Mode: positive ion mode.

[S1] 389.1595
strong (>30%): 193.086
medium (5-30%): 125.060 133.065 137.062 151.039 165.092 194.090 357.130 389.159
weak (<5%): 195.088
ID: C21H25O7+; most likely C21H24O7 as [M+H]+. No structure assigned. A better scan would help confirm this. Confidence 0.79. RT 4.7 min.
Fragment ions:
  m/z 125.060 C7H9O2+
  m/z 133.065 C9H9O+
  m/z 151.039 C8H7O3+
  m/z 165.092 C10H13O2+
  m/z 193.086 C11H13O3+ (loss of C10H12O4)
  m/z 389.159 C21H25O7+ (precursor)

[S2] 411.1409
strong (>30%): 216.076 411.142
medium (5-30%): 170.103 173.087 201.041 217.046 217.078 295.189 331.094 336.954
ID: C21H24NaO7+; most likely C21H24O7 as [M+Na]+. No structure assigned. Confidence 0.78. RT 4.7 min.
Fragment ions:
  m/z 216.076 C11H13NaO3+•
  m/z 217.046 C10H10NaO4+ (loss of C11H14O3)
  m/z 411.142 C21H24NaO7+ (precursor)

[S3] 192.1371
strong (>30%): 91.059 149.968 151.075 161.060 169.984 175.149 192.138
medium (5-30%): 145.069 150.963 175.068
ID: Ion formula probably C12H18NO+. A better scan would help confirm this. Some main peaks are unassigned, so the spectrum may be mixed. RT 4.8 min.

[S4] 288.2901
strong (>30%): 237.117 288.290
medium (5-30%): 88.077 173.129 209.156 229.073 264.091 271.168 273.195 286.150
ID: Ion formula probably C17H38NO2+. Some main peaks are unassigned, so the spectrum may be mixed. RT 4.9 min.

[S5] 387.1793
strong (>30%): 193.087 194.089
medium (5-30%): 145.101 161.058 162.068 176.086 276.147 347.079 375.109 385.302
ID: C22H27O6+; most likely C22H26O6 as [M+H]+. No structure assigned. Some main peaks are unassigned, so the spectrum may be mixed. RT 4.9 min.

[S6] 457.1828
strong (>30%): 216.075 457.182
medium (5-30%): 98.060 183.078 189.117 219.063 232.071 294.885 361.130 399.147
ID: Ion formula probably C23H30NaO8+. A better scan would help confirm this. RT 4.9 min.

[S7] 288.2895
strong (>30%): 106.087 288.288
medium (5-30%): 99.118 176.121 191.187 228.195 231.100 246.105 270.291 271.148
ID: Ion formula probably C17H38NO2+. RT 4.9 min.

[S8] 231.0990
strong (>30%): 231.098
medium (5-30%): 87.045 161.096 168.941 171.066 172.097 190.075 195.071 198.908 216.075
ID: Ion formula probably C12H16NaO3+. This ion alone may not settle the call. RT 4.9 min.

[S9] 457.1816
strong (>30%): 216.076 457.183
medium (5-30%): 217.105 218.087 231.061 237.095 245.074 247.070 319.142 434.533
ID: Ion formula probably C23H30NaO8+. A better scan would help confirm this. RT 4.9 min.

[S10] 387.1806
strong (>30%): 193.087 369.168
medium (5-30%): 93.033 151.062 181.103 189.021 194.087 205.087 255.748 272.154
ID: Ion formula C22H27O6+; adduct and structure open. Some main peaks are unassigned, so the spectrum may be mixed. RT 4.9 min.

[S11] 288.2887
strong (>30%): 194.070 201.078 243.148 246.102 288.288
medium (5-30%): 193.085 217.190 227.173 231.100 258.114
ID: Ion formula probably C17H38NO2+. A better scan would help confirm this. Some main peaks are unassigned, so the spectrum may be mixed. RT 4.9 min.

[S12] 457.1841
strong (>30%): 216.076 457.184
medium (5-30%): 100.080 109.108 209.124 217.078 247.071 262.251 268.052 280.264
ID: Ion formula probably C23H30NaO8+. RT 5.0 min.

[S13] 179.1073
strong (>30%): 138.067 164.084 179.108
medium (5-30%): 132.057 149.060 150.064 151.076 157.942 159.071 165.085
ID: C11H15O2+; most likely C11H14O2 as [M+H]+. No structure assigned. A better scan would help confirm this. Confidence 0.84. RT 5.0 min.
Possible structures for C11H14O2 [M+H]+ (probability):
  Methyl eugenol, C=CCc1ccc(OC)c(OC)c1: 0.21
  2-cyclopropyl-1,3-dimethoxybenzene, COc1cccc(OC)c1C1CC1: 0.07
  3-(3,5-dimethoxyphenyl)-1-propene, C=CCc1cc(OC)cc(OC)c1: 0.06
  3-methyleugenol, C=CCc1ccc(O)c(OC)c1C: 0.04
  none of these: 0.62
Fragment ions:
  m/z 132.057 C9H8O+•
  m/z 138.067 C8H10O2+•
  m/z 149.060 C9H9O2+ (loss of C2H6)
  m/z 151.076 C9H11O2+ (loss of C2H4)
  m/z 164.084 C10H12O2+•
  m/z 179.108 C11H15O2+ (precursor)

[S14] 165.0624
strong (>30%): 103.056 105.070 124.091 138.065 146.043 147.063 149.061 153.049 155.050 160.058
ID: No annotation. RT 5.1 min.

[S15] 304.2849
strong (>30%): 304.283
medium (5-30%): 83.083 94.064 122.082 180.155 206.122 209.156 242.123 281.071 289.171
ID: Ion formula probably C17H38NO3+. RT 5.1 min.

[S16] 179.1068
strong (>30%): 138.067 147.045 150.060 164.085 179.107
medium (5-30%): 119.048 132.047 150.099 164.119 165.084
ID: C11H15O2+; most likely C11H14O2 as [M+H]+. No structure assigned. RT 5.1 min.

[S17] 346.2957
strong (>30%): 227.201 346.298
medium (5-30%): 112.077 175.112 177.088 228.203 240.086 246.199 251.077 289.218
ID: Ion formula probably C19H40NO4+. Some main peaks are unassigned, so the spectrum may be mixed. RT 5.1 min.

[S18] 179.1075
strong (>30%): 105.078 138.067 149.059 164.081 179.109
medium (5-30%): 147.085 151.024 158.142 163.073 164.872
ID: C11H15O2+; most likely C11H14O2 as [M+H]+. No structure assigned. Some main peaks are unassigned, so the spectrum may be mixed. RT 5.1 min.

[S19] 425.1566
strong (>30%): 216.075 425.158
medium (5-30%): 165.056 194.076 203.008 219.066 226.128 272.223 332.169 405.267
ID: Ion formula probably C22H26NaO7+. RT 5.1 min.

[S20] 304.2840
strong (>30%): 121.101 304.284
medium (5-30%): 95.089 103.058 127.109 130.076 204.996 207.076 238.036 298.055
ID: Ion formula probably C17H38NO3+. A better scan would help confirm this. Some main peaks are unassigned, so the spectrum may be mixed. RT 5.1 min.

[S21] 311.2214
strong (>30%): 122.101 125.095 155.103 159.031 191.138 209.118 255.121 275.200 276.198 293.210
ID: C18H31O4+; most likely C18H30O4 as [M+H]+. No structure assigned. Some main peaks are unassigned, so the spectrum may be mixed. RT 5.1 min.

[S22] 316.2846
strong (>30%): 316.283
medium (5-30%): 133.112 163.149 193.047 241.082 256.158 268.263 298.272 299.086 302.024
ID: Ion formula probably C18H38NO3+. RT 5.1 min.

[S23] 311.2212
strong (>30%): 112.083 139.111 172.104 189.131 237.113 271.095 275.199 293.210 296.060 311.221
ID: Ion formula C18H31O4+; adduct and structure open. A better scan would help confirm this. Some main peaks are unassigned, so the spectrum may be mixed. RT 5.2 min.

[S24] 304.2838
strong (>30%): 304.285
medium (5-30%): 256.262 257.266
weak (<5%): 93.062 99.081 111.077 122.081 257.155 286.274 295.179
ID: Ion formula probably C17H38NO3+. A better scan would help confirm this. RT 5.2 min.

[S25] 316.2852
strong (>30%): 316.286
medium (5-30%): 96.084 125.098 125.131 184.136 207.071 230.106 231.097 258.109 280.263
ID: Ion formula C18H38NO3+; adduct and structure open. Some main peaks are unassigned, so the spectrum may be mixed. RT 5.2 min.

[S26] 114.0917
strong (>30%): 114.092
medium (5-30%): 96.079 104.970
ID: Ion formula C6H12NO+; adduct and structure open. A better scan would help confirm this. RT 5.2 min.

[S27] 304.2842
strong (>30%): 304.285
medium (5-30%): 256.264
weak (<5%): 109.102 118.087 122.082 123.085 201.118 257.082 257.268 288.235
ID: Ion formula probably C17H38NO3+. Confidence 0.57. RT 5.2 min.
Fragment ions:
  m/z 109.102 C8H13+ (loss of C9H25NO3)
  m/z 118.087 C5H12NO2+ (loss of C12H26O)
  m/z 122.082 C4H12NO3+ (loss of C13H26)
  m/z 256.264 C16H34NO+ (loss of CH4O2)
  m/z 304.285 C17H38NO3+ (precursor)

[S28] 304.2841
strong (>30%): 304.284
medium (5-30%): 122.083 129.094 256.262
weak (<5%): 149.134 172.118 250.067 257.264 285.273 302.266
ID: Ion formula probably C17H38NO3+. RT 5.2 min.

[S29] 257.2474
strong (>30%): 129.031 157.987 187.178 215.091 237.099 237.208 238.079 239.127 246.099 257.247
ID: Ion formula probably C16H33O2+. A better scan would help confirm this. Some main peaks are unassigned, so the spectrum may be mixed. RT 5.2 min.

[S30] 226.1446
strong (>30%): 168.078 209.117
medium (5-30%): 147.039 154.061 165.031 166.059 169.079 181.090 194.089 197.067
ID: Ion formula C12H20NO3+; adduct and structure open. RT 5.2 min.

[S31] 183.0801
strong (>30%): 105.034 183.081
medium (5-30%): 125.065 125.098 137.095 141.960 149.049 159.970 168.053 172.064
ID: Ion formula probably C13H11O+. A better scan would help confirm this. RT 5.2 min.

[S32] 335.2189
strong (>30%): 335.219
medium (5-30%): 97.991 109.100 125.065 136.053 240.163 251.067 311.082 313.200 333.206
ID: Ion formula probably C18H32NaO4+. A better scan would help confirm this. RT 5.2 min.

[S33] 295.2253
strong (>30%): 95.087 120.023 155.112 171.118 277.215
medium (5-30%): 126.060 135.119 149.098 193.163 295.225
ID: Ion formula C18H31O3+; adduct and structure open. A better scan would help confirm this. Some main peaks are unassigned, so the spectrum may be mixed. RT 5.3 min.

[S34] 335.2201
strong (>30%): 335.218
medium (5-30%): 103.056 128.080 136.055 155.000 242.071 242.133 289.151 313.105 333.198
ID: Ion formula probably C18H32NaO4+. A better scan would help confirm this. Some main peaks are unassigned, so the spectrum may be mixed. RT 5.3 min.

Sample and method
Species: Homo sapiens
Acquired on: maXis
Preparation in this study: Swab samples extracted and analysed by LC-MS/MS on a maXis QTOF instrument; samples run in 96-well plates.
Material: skin of right hand
Title: Amazon skin and environmental samples
Tags: Amazon, skin, environment
Accession: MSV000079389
